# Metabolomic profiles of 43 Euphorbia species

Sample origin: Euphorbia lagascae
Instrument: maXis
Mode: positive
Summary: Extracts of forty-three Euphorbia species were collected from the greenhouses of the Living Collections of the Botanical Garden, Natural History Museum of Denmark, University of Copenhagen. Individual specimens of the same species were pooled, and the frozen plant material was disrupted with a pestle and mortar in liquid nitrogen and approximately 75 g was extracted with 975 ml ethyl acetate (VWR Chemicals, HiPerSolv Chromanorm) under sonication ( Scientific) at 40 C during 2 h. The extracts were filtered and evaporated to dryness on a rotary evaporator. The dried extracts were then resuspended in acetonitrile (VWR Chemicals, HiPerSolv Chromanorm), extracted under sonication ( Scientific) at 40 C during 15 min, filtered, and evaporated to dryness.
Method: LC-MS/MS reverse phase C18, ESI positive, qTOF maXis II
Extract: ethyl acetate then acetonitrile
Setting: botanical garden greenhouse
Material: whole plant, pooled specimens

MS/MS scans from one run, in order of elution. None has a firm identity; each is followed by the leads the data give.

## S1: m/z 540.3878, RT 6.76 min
81.070[710]
93.071[823]
105.070[708]
107.086[979] = C8H11+
109.100[862] = C8H13+
119.087[764]
121.101[810]
125.095[763] = C8H13O+
133.101[999]
135.116[821]
145.100[854] = C11H13+
147.115[959]
159.116[728] = C12H15+
173.131[608] = C13H17+
Assignment: Ion C30H54NO7+, likely [M+NH4]+ of C30H50O7; structure open. (p = 0.90)

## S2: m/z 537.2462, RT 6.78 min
161.095[46] = C11H13O+
249.163[45] = C19H21+
267.173[150] = C19H23O+
285.184[93] = C19H25O2+
295.169[92]
313.179[210] = C20H25O3+
327.197[44]
355.190[999]
356.193[101]
373.199[852] = C22H29O5+
374.205[137]
397.202[32]
415.210[681] = C24H31O6+
416.211[91]
Assignment: Tentative composition C31H37O8+. (p = 0.82)

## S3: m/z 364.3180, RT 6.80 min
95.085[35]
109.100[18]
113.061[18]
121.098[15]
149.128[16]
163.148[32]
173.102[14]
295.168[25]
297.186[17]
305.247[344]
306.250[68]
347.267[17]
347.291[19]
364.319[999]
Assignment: By mass alone: 109.100 C8H13+, 95.085 C7H11+.
